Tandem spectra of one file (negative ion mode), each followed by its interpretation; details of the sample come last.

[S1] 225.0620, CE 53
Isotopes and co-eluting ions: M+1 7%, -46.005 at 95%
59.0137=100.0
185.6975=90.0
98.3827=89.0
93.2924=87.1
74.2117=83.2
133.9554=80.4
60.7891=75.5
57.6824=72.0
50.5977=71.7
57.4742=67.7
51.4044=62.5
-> Best ion formula, uncertain: C8H9N4O4-. Another ion of the same compound would help confirm this. Some main peaks are unassigned, so the spectrum may be mixed. Retention time: 1127 s.

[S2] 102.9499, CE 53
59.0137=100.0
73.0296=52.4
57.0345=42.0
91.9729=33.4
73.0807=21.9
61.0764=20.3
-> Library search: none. Formula: undetermined. The spectrum may be mixed. Retention time: 1134 s.

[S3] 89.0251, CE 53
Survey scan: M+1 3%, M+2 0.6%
89.0252=100.0 = precursor
71.0140=2.6 = C3H3O2- loss of H2O
87.0091=2.0
72.9933=0.6 = C2HO3- loss of CH4
-> C3H5O3-; most likely C3H6O3 as [M-H]-. No structure assigned. Estimated probability 0.84. Retention time: 1166 s.
Candidates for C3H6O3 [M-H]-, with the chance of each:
Lactic acid, CC(O)C(=O)O 0.17
1,1-dihydroxypropan-2-one, CC(=O)C(O)O 0.08
Dihydroxyacetone, O=C(CO)CO 0.06
prop-2-ene-1,1,2-triol, C=C(O)C(O)O 0.05
3,3-dihydroxypropanal, O=CCC(O)O 0.04
something else 0.60

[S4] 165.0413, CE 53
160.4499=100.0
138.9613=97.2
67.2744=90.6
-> Best ion formula, uncertain: C6H5N4O2-. Another ion of the same compound would help confirm this. Some main peaks are unassigned, so the spectrum may be mixed. The spectrum may be mixed. Retention time: 1183 s.

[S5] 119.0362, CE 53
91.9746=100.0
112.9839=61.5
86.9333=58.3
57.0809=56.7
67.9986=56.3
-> Best ion formula, uncertain: C5H3N4-. Some main peaks are unassigned, so the spectrum may be mixed. The spectrum may be mixed. Retention time: 1190 s.

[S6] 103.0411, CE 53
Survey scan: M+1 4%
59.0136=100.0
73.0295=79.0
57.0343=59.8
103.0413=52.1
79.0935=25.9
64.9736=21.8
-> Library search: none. Formula: undetermined. Retention time: 1195 s.

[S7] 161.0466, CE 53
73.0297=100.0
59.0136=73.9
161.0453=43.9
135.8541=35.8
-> Best ion formula, uncertain: C7H5N4O-. The spectrum may be mixed. Retention time: 1199 s.

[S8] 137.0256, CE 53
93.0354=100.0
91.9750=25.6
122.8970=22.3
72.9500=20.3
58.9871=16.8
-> Reads as inorganic or metal-containing ion. Estimated probability 0.65. The spectrum may be mixed. Retention time: 1203 s.

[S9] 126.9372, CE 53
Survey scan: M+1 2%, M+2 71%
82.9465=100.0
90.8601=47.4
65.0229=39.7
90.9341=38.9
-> Reads as inorganic or metal-containing ion. Estimated probability 0.65. Retention time: 1205 s.

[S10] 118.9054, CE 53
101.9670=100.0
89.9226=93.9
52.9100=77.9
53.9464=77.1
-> Reads as inorganic or metal-containing ion. Estimated probability 0.65. Retention time: 1216 s.

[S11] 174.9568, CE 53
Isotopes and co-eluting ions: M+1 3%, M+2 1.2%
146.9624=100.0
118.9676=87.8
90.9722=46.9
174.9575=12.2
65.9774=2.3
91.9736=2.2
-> Probably not a sample metabolite as such: calcium adduct ion, CaC3H3O6-. Estimated probability 0.89. Retention time: 1232 s.

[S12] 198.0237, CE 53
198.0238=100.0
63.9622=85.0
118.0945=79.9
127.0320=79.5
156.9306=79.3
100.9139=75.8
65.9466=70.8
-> Reads as inorganic or metal-containing ion. Estimated probability 0.65. Retention time: 1252 s.

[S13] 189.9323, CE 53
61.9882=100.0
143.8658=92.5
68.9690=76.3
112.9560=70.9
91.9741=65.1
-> Reads as inorganic or metal-containing ion. Estimated probability 0.65. Retention time: 1265 s.

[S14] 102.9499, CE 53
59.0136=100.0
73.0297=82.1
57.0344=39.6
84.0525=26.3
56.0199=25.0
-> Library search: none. Formula: undetermined. The spectrum may be mixed. Retention time: 1308 s.

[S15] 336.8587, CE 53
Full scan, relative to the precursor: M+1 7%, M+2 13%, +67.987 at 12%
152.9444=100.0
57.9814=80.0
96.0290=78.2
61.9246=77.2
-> Reads as inorganic or metal-containing ion. Estimated probability 0.65. Retention time: 1367 s.

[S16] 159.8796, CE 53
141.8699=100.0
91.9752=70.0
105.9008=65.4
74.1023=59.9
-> Reads as inorganic or metal-containing ion. Estimated probability 0.65. Retention time: 1371 s.

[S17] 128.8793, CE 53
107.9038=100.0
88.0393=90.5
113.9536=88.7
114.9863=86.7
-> Reads as inorganic or metal-containing ion. Estimated probability 0.65. The spectrum may be mixed. Retention time: 1387 s.

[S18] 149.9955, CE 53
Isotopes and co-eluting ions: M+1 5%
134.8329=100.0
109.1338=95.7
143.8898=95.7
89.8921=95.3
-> Reads as inorganic or metal-containing ion. Estimated probability 0.65. Retention time: 1420 s.

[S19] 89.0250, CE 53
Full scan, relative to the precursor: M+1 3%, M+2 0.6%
89.0251=100.0 = precursor
71.0139=3.2 = C3H3O2- loss of H2O
87.0094=2.4
72.9932=0.6 = C2HO3- loss of CH4
-> C3H5O3-; most likely C3H6O3 as [M-H]-. No structure assigned. Estimated probability 0.84. Retention time: 1442 s.
Candidates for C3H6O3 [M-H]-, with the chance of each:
Lactic acid, CC(O)C(=O)O 0.17
1,1-dihydroxypropan-2-one, CC(=O)C(O)O 0.08
Dihydroxyacetone, O=C(CO)CO 0.06
prop-2-ene-1,1,2-triol, C=C(O)C(O)O 0.05
3,3-dihydroxypropanal, O=CCC(O)O 0.04
something else 0.60

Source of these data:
Organism: Rattus norvegicus
Instrument: Thermo Q Exactive Orbitrap
Health: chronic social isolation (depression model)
Treatment: vehicle (saline)
Material: serum
Time: 3 weeks treatment
This injection: chromatography: HILIC; SeQuant ZIC-HILIC (150 x 2.1mm,5um); group: Chronic social isolation
Study: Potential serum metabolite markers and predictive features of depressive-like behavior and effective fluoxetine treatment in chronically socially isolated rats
